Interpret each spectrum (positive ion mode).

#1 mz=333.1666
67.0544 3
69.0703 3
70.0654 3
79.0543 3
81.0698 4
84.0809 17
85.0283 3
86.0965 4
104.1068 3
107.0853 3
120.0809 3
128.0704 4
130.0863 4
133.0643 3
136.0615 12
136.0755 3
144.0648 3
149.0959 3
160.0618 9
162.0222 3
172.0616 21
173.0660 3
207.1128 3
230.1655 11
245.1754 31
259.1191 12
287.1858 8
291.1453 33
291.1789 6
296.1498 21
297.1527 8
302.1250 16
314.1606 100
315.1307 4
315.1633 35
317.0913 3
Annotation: Tentative composition C15H21N6O3+. A better scan would help confirm this. Retention 2.9 min.

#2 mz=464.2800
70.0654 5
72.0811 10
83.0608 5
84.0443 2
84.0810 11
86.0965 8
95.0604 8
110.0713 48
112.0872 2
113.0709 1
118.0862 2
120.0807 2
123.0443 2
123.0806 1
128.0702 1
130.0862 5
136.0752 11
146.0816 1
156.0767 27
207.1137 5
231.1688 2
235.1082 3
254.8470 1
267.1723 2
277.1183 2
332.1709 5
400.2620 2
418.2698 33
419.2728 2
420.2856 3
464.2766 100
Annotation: Fragments with one fitting formula: 156.0767 C6H10N3O2+, 130.0862 C6H12NO2+, 110.0713 C5H8N3+, 95.0604 C5H7N2+, 86.0965 C5H12N+, 84.0810 C5H10N+, 83.0608 C4H7N2+, 72.0811 C4H10N+, 70.0654 C4H8N+. Retention 2.9 min.

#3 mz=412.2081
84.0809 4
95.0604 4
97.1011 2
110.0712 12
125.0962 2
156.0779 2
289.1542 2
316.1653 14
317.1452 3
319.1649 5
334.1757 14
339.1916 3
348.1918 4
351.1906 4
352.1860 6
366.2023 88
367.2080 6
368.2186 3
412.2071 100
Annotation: Neutral losses: CH2O2 to 366.2023. Tentative formulas, best first: C19H30N3O7+ (score 0.77, explains 89%). The first would be C19H29N3O7 as [M+H]+. If C19H30N3O7+: fragment formulas: 366.2023 C18H28N3O5+, 352.1860 C17H26N3O5+, 351.1906 C18H27N2O5+, 348.1918 C18H26N3O4+, 334.1757 C17H24N3O4+, 319.1649 C17H23N2O4+, 316.1653 C17H22N3O3+, 110.0712 C5H8N3+, 95.0604 C5H7N2+, 84.0809 C5H10N+. Retention 2.9 min.

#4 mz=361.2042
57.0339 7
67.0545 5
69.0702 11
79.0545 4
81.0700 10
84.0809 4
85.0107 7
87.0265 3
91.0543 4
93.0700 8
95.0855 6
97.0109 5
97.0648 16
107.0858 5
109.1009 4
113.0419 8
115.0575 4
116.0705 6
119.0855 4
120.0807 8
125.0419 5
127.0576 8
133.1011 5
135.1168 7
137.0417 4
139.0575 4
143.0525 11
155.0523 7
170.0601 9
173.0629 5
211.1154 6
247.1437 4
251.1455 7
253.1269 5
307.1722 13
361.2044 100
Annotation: Neutral losses: 3 H2O to 307.1722. Fragments with one fitting formula: 135.1168 C10H15+, 133.1011 C10H13+, 120.0807 C8H10N+, 119.0855 C9H11+, 116.0705 C5H10NO2+, 109.1009 C8H13+, 107.0858 C8H11+, 97.0648 C6H9O+, 95.0855 C7H11+, 93.0700 C7H9+, 91.0543 C7H7+, 84.0809 C5H10N+, 81.0700 C6H9+, 79.0545 C6H7+, 69.0702 C5H9+, 67.0545 C5H7+, 57.0339 C3H5O+. Retention 2.8 min.

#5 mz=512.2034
70.0654 13 C4H8N+
72.0812 3
84.0810 17 C5H10N+
86.0966 16 C5H12N+
94.0652 4
104.1070 3
110.0714 19 C5H8N3+
116.0708 5 C5H10NO2+
122.0601 3
140.0706 41 C7H10NO2+
146.0592 3
148.0757 32 C9H10NO+
156.0769 11 C6H10N3O2+
184.0734 4
239.1179 13 C15H15N2O+
261.1235 4 C14H17N2O3+
265.0984 3
267.1128 18 C16H15N2O2+
281.1288 4
287.1386 46 C16H19N2O3+
293.0917 5 C17H13N2O3+
299.1050 4
299.1375 31 C14H21NO6+•
300.1434 4
309.1233 14 C18H17N2O3+
311.1018 11 C17H15N2O4+
313.1161 5
321.0848 5
325.1171 4
327.1337 100 C18H19N2O4+
328.1367 4
339.0978 37 C18H15N2O5+
353.1129 30 C19H17N2O5+
371.1237 46 C19H19N2O6+
435.3771 4
468.2119 11 C25H30N3O6+ (loss of CO2)
Annotation: Tentative composition C26H30N3O8+. Estimated probability 0.75. Retention 2.9 min.

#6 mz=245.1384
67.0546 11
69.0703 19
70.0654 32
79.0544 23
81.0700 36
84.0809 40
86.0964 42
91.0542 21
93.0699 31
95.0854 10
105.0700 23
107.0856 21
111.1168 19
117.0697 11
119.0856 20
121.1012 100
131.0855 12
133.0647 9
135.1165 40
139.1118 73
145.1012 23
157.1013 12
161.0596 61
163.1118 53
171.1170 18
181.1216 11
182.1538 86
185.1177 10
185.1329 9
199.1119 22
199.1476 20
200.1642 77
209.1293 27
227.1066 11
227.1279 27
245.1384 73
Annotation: Neutral losses: H2O to 227.1279, C2H4O2 to 185.1177, CH2O2 + H2O to 181.1216. Fragments with one fitting formula: 139.1118 C9H15O+, 135.1165 C10H15+, 121.1012 C9H13+, 111.1168 C8H15+, 107.0856 C8H11+, 95.0854 C7H11+, 93.0699 C7H9+, 86.0964 C5H12N+, 84.0809 C5H10N+, 81.0700 C6H9+, 79.0544 C6H7+, 70.0654 C4H8N+, 69.0703 C5H9+, 67.0546 C5H7+. Retention 2.8 min.

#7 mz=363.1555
70.0654 4 C4H8N+
84.0808 7 C5H10N+
86.0965 4
120.0810 4
124.0757 2
130.0502 2
133.1010 4
136.0616 4
136.0759 5 C8H10NO+
152.0706 48 C8H10NO2+
166.0863 45 C9H12NO2+
168.0648 3
194.0810 100 C10H12NO3+
219.1379 2
275.1385 11 C15H19N2O3+ (loss of C3H4O3)
303.1336 10 C16H19N2O4+ (loss of C2H4O2)
304.1587 2
317.1491 4 C17H21N2O4+ (loss of CH2O2)
318.1732 4
345.1430 11
363.1543 8 C18H23N2O6+ precursor
Annotation: Tentative composition C18H23N2O6+. Estimated probability 0.50. Retention 2.9 min.

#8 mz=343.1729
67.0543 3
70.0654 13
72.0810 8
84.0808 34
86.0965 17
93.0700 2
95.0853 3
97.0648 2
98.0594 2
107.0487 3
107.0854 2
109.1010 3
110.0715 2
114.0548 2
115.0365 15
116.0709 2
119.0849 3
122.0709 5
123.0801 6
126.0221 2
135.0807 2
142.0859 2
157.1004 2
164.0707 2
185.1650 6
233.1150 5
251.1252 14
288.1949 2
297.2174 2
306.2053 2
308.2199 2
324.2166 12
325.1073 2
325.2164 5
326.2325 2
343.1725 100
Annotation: Fragments with one fitting formula: 135.0807 C9H11O+, 122.0709 C6H8N3+, 119.0849 C9H11+, 116.0709 C5H10NO2+, 114.0548 C5H8NO2+, 110.0715 C5H8N3+, 109.1010 C8H13+, 107.0854 C8H11+, 97.0648 C6H9O+, 95.0853 C7H11+, 93.0700 C7H9+, 86.0965 C5H12N+, 84.0808 C5H10N+, 72.0810 C4H10N+, 70.0654 C4H8N+, 67.0543 C5H7+. Retention 2.9 min.

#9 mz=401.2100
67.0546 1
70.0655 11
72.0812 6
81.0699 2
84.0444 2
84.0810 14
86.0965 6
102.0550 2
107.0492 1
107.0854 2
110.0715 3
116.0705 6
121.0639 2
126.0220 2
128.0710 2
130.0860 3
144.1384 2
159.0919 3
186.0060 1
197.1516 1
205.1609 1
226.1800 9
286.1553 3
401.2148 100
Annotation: Fragments with one fitting formula: 159.0919 C10H11N2+, 144.1384 C8H18NO+, 130.0860 C6H12NO2+, 128.0710 C6H10NO2+, 116.0705 C5H10NO2+, 110.0715 C5H8N3+, 107.0854 C8H11+, 107.0492 C7H7O+, 102.0550 C4H8NO2+, 86.0965 C5H12N+, 84.0810 C5H10N+, 84.0444 C4H6NO+, 81.0699 C6H9+, 72.0812 C4H10N+, 70.0655 C4H8N+, 67.0546 C5H7+. Retention 2.9 min.

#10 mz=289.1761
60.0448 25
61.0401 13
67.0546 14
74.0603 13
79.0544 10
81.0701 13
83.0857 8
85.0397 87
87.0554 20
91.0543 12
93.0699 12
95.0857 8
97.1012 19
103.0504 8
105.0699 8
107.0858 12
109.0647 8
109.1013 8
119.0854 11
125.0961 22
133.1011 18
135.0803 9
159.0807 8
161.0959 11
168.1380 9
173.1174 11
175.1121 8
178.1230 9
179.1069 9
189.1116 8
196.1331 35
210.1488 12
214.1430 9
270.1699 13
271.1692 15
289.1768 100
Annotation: Tentative formulas, best first: C13H25N2O5+ (score 0.88, explains 91%). The first would be C13H24N2O5 as [M+H]+. If C13H25N2O5+: main product ions: 214.1430 C11H20NO3+, 210.1488 C12H20NO2+, 196.1331 C11H18NO2+, 189.1116 C9H17O4+, 179.1069 C11H15O2+, 178.1230 C11H16NO+, 175.1121 C12H15O+, 173.1174 C9H17O3+, 168.1380 C10H18NO+, 161.0959 C11H13O+, 159.0807 C11H11O+, 135.0803 C9H11O+, 133.1011 C10H13+, 125.0961 C8H13O+, 119.0854 C9H11+, 109.1013 C8H13+, 109.0647 C7H9O+, 107.0858 C8H11+, 105.0699 C8H9+, 103.0504 C3H7N2O2+, 97.1012 C7H13+, 95.0857 C7H11+, 93.0699 C7H9+, 91.0543 C7H7+, 87.0554 C3H7N2O+, 85.0397 C3H5N2O+, 83.0857 C6H11+, 81.0701 C6H9+, 79.0544 C6H7+, 74.0603 C3H8NO+, 67.0546 C5H7+, 60.0448 C2H6NO+. Retention 2.9 min.

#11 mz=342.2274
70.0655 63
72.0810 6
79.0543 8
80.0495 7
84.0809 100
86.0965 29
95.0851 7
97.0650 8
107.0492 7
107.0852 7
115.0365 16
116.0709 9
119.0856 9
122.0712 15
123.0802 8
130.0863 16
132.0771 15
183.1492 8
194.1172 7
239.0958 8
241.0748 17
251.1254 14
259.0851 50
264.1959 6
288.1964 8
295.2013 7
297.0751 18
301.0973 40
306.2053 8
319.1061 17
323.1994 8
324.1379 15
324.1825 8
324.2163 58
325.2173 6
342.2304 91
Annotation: Neutral losses: H2O to 324.2163. Tentative formulas, best first: C18H32NO5+ (score 0.85, explains 52%). The first would be C18H31NO5 as [M+H]+. If C18H32NO5+: fragments: 324.2163 C18H30NO4+, 306.2053 C18H28NO3+, 288.1964 C18H26NO2+, 264.1959 C16H26NO2+, 194.1172 C11H16NO2+, 130.0863 C6H12NO2+, 123.0802 C8H11O+, 119.0856 C9H11+, 116.0709 C5H10NO2+, 107.0852 C8H11+, 107.0492 C7H7O+, 97.0650 C6H9O+, 95.0851 C7H11+, 86.0965 C5H12N+, 84.0809 C5H10N+, 80.0495 C5H6N+, 79.0543 C6H7+, 72.0810 C4H10N+, 70.0655 C4H8N+. Retention 2.9 min.

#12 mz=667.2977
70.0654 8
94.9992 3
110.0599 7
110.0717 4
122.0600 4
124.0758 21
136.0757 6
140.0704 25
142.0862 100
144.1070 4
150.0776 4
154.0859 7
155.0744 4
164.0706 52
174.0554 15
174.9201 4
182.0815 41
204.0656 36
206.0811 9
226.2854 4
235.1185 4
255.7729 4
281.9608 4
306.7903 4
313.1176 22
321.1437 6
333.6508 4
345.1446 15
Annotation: Fragments with one fitting formula: 142.0862 C7H12NO2+, 140.0704 C7H10NO2+, 136.0757 C8H10NO+, 124.0758 C7H10NO+, 110.0599 C6H8NO+, 70.0654 C4H8N+. Retention 2.9 min.

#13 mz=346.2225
60.0812 6 C3H10N+
67.0547 5 C5H7+
71.0494 2 C4H7O+
73.0287 6 C3H5O2+
81.0699 2 C6H9+
84.0809 4 C5H10N+
86.0965 5 C5H12N+
93.0696 3 C7H9+
95.0853 3 C7H11+
97.1011 4 C7H13+
99.0440 1 C5H7O2+
104.1068 6 C5H14NO+
105.0696 3 C8H9+
107.0854 3 C8H11+
109.1013 4 C8H13+
113.0594 2 C6H9O2+
119.0855 4 C9H11+
125.0963 4 C8H13O+
126.0219 8
133.1008 5 C10H13+
140.0702 3 C7H10NO2+
147.0802 1 C10H11O+
161.1324 3 C12H17+
175.1480 4 C13H19+
192.0323 3
193.1586 2 C13H21O+
203.1431 3 C14H19O+
204.0641 9
205.0676 3
221.1536 6 C14H21O2+
241.1437 8 C13H21O4+
264.1580 4
265.0850 2
292.2245 1
311.0907 6
346.2223 100 C17H32NO6+ precursor
Annotation: Tentative composition C17H32NO6+. This ion alone may not settle the call. Estimated probability 0.74. Retention 2.8 min.

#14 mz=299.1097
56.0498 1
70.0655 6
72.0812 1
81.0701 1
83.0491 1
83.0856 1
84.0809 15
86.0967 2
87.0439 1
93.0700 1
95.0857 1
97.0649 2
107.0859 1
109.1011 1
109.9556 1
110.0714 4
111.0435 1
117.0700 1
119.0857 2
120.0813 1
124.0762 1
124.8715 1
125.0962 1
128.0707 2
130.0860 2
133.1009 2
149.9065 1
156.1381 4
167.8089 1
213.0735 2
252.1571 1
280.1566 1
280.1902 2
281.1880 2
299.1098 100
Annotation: Fragments with one fitting formula: 133.1009 C10H13+, 130.0860 C6H12NO2+, 128.0707 C6H10NO2+, 125.0962 C8H13O+, 119.0857 C9H11+, 117.0700 C9H9+, 110.0714 C5H8N3+, 109.1011 C8H13+, 107.0859 C8H11+, 97.0649 C6H9O+, 95.0857 C7H11+, 93.0700 C7H9+, 87.0439 C4H7O2+, 86.0967 C5H12N+, 84.0809 C5H10N+, 83.0856 C6H11+, 83.0491 C5H7O+, 81.0701 C6H9+, 72.0812 C4H10N+, 70.0655 C4H8N+, 56.0498 C3H6N+. Tentative formulas, best first: C10H15N6O5+ (score 0.21, explains 81%). Retention 2.8 min.

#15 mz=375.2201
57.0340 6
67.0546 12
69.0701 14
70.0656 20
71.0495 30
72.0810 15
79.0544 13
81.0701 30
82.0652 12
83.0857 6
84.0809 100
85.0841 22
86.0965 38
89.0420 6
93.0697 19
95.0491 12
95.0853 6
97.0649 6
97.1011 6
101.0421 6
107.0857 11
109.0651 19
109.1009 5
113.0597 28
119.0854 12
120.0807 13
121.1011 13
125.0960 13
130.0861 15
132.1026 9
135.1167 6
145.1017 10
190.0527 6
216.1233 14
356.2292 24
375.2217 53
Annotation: Fragments with one fitting formula: 145.1017 C11H13+, 135.1167 C10H15+, 130.0861 C6H12NO2+, 125.0960 C8H13O+, 121.1011 C9H13+, 120.0807 C8H10N+, 119.0854 C9H11+, 113.0597 C6H9O2+, 109.1009 C8H13+, 109.0651 C7H9O+, 107.0857 C8H11+, 97.1011 C7H13+, 97.0649 C6H9O+, 95.0853 C7H11+, 95.0491 C6H7O+, 93.0697 C7H9+, 86.0965 C5H12N+, 84.0809 C5H10N+, 83.0857 C6H11+, 82.0652 C5H8N+, 81.0701 C6H9+, 79.0544 C6H7+, 72.0810 C4H10N+, 71.0495 C4H7O+, 70.0656 C4H8N+, 69.0701 C5H9+, 67.0546 C5H7+, 57.0340 C3H5O+. Retention 2.9 min.

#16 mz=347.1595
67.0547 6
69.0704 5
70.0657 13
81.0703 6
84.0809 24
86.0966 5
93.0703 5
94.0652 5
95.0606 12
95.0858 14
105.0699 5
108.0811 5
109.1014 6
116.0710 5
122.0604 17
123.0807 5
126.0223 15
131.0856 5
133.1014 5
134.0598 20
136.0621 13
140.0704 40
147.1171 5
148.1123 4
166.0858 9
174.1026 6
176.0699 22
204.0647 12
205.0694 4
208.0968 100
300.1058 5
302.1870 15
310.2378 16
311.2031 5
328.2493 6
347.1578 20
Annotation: Fragments with one fitting formula: 174.1026 C10H12N3+, 147.1171 C11H15+, 140.0704 C7H10NO2+, 122.0604 C7H8NO+, 116.0710 C5H10NO2+, 109.1014 C8H13+, 108.0811 C7H10N+, 95.0858 C7H11+, 95.0606 C5H7N2+, 94.0652 C6H8N+, 93.0703 C7H9+, 86.0966 C5H12N+, 84.0809 C5H10N+, 81.0703 C6H9+, 70.0657 C4H8N+, 67.0547 C5H7+. Tentative formulas, best first: C18H23N2O5+ (score 0.46, explains 74%). Retention 2.9 min.

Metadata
Organism or sample type: Mus musculus
Instrument: Q Exactive
Study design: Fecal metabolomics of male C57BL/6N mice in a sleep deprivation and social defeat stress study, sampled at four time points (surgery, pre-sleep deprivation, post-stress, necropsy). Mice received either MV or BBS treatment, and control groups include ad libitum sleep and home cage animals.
Sample metadata: sleep: ad libitum; time: post stress; treatment: MV; material: stool; latitude and longitude as deposited: 42.06 N, 87.67 W; extract: methanol-water (1:1); method: C18 reverse phase, positive mode, Q Exactive; strain: C57BL/6N
Dataset: ONR Primary - Stool
